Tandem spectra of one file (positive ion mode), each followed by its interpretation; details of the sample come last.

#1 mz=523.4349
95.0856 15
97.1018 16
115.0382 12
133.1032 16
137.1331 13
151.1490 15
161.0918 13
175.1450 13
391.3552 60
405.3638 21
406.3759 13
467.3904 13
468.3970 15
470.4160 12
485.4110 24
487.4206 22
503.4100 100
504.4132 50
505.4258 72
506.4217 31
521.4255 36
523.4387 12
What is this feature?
Best ion formula, uncertain: C32H59O5+. A better scan would help confirm this. Eluted at 652 s.

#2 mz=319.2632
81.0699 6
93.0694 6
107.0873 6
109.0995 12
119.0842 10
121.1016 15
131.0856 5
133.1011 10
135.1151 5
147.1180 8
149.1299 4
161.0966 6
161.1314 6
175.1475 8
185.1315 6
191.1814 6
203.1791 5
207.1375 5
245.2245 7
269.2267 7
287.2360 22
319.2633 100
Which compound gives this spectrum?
A weak lead: FA 20:4 methyl ester, C21H34O2, [M+H]+. Estimated probability 0.53. Eluted at 659 s.
Fragment ions: 81.0699: C6H9+; 93.0694: C7H9+; 121.1016: C9H13+; 131.0856: C10H11+; 133.1011: C10H13+; 161.0966: C11H13O+; 161.1314: C12H17+; 175.1475: C13H19+; 203.1791: C15H23+; 207.1375: C13H19O2+; 269.2267: C20H29+; 287.2360: C20H31O+; 319.2633: C21H35O2+ precursor

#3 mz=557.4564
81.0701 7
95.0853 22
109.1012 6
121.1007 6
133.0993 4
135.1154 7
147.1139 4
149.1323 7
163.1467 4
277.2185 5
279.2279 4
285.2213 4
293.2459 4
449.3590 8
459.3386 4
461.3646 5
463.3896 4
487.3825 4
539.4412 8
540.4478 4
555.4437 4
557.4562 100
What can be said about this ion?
Best ion formula, uncertain: C36H61O4+. Eluted at 632 s.

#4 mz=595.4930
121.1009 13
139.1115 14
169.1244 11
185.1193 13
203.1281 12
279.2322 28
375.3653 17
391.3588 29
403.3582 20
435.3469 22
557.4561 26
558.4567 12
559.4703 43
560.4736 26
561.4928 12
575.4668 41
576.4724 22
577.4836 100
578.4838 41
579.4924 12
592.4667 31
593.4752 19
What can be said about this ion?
The ion is C36H67O6+. Eluted at 658 s.

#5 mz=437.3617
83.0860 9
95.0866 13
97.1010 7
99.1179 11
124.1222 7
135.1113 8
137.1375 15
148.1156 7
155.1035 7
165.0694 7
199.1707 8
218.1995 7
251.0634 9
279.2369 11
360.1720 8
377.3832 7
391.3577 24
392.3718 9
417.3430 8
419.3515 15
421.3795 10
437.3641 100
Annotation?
Best ion formula, uncertain: C27H49O4+. Eluted at 651 s.

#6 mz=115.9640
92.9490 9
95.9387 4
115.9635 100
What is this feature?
Likely inorganic or metal-containing ion. A better scan would help confirm this. Estimated probability 0.78. Eluted at 652 s.

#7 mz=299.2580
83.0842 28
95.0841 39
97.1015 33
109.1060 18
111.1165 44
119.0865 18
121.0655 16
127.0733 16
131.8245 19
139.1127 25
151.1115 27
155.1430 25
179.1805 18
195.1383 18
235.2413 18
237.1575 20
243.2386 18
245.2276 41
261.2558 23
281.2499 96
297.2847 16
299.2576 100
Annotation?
The ion is C18H35O3+. Eluted at 645 s.

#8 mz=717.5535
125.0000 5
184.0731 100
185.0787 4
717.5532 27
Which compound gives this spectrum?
Best ion formula, uncertain: C39H78N2O7P+. Eluted at 658 s.
Fragment ions: 125.0000: C2H6O4P+; 184.0731: C5H15NO4P+; 717.5532: C39H78N2O7P+ precursor

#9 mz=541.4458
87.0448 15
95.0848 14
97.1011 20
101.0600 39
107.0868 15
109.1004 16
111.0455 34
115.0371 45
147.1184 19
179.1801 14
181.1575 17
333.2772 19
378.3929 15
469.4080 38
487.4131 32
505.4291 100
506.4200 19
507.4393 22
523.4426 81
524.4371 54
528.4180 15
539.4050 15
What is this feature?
Best ion formula, uncertain: C32H61O6+. Eluted at 651 s.

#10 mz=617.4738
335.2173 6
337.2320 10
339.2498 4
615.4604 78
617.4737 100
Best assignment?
Best ion formula, uncertain: C36H66NaO6+. A better scan would help confirm this. Eluted at 661 s.

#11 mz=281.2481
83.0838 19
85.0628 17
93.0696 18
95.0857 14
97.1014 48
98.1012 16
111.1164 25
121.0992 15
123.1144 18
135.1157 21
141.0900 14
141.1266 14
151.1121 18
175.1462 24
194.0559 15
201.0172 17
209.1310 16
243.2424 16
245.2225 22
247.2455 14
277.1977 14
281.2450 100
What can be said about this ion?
Fragments with one fitting formula: 111.1164 C8H15+, 97.1014 C7H13+, 95.0857 C7H11+, 93.0696 C7H9+. Eluted at 646 s.

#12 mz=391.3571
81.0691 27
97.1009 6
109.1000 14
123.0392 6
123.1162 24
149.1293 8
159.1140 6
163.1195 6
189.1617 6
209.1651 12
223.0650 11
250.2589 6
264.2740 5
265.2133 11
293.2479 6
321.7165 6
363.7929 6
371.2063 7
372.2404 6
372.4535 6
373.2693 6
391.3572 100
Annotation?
The ion is C26H47O2+. Eluted at 648 s.

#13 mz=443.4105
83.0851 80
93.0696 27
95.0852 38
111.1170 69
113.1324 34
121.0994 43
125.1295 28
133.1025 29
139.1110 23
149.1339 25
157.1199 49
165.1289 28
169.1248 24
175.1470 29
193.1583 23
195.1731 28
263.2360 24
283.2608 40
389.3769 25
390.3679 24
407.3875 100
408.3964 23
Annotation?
Best ion formula, uncertain: C27H55O4+. A better scan would help confirm this. Eluted at 658 s.

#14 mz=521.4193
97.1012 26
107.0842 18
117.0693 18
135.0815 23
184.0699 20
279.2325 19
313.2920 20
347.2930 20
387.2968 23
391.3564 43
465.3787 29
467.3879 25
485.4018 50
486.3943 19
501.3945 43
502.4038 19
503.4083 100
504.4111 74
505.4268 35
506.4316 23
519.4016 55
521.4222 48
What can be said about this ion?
The ion is C32H57O5+. A better scan would help confirm this. Eluted at 648 s.

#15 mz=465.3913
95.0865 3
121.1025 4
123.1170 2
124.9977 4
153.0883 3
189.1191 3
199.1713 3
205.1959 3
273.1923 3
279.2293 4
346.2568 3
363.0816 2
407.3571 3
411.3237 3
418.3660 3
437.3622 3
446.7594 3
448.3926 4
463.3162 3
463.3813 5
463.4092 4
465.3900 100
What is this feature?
Best ion formula, uncertain: C27H54NaO4+. This ion alone may not settle the call. Eluted at 658 s.

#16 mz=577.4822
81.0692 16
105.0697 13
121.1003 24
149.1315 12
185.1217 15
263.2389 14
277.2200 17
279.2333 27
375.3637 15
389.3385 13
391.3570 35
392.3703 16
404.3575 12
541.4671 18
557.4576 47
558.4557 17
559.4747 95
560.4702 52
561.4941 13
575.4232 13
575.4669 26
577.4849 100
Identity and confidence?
Best ion formula, uncertain: C36H65O5+. Eluted at 670 s.

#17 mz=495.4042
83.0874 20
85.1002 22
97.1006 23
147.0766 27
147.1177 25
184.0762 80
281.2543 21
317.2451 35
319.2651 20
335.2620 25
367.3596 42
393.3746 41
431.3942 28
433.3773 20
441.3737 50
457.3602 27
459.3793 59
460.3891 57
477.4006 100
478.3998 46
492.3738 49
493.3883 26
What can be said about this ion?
Fragments with one fitting formula: 147.0766 C5H11N2O3+, 97.1006 C7H13+. Eluted at 635 s.

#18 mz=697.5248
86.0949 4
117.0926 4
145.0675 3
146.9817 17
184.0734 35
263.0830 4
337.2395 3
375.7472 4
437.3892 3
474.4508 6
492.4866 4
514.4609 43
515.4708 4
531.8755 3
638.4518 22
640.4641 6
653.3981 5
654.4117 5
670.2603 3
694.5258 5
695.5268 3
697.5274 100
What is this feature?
C37H75N2NaO6P+; most likely C37H75N2O6P as [M+Na]+. No structure assigned. Estimated probability 0.76. Eluted at 668 s.
Fragment ions: 146.9817: C2H5NaO4P+; 514.4609: C34H60NO2+; 638.4518: C34H66NNaO6P+; 697.5274: C37H75N2NaO6P+ precursor

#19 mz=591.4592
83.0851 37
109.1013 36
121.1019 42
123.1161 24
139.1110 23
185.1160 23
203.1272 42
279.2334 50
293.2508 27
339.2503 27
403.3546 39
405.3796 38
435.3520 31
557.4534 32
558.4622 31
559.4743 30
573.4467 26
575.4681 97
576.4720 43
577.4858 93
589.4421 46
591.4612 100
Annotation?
Neutral losses: H2O to 573.4467. Fragments with one fitting formula: 139.1110 C9H15O+, 123.1161 C9H15+, 109.1013 C8H13+, 83.0851 C6H11+. Eluted at 656 s.

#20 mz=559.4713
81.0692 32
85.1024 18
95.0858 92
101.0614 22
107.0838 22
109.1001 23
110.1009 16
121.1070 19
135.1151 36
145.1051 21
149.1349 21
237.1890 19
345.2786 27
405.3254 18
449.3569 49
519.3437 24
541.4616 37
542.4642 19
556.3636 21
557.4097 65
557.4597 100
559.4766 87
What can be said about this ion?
Fragments with one fitting formula: 95.0858 C7H11+, 81.0692 C6H9+. Eluted at 655 s.

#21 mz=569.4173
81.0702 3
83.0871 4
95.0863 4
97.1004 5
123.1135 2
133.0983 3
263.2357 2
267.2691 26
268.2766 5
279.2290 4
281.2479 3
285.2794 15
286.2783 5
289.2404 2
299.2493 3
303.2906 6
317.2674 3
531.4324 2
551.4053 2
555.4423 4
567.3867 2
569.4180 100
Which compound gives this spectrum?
Best ion formula, uncertain: C34H58NaO5+. This ion alone may not settle the call. Eluted at 663 s.

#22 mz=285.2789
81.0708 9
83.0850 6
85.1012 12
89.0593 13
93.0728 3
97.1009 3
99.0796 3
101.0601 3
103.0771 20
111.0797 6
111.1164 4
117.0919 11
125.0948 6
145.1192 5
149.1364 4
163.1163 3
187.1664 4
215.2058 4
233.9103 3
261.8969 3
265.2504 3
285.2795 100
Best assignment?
The ion is C18H37O2+. Eluted at 665 s.

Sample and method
Source: Homo sapiens
Acquired on: maXis 4G
Preparation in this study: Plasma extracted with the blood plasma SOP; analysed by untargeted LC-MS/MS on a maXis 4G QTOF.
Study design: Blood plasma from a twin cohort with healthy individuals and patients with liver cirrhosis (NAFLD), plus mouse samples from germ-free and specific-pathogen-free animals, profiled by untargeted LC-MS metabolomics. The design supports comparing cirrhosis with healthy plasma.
Material: blood plasma
Clinical group: liver cirrhosis
Data set: Nobel twin study blood plasma
Tags: blood, serum, twins, NAFLD, Cirrhosis
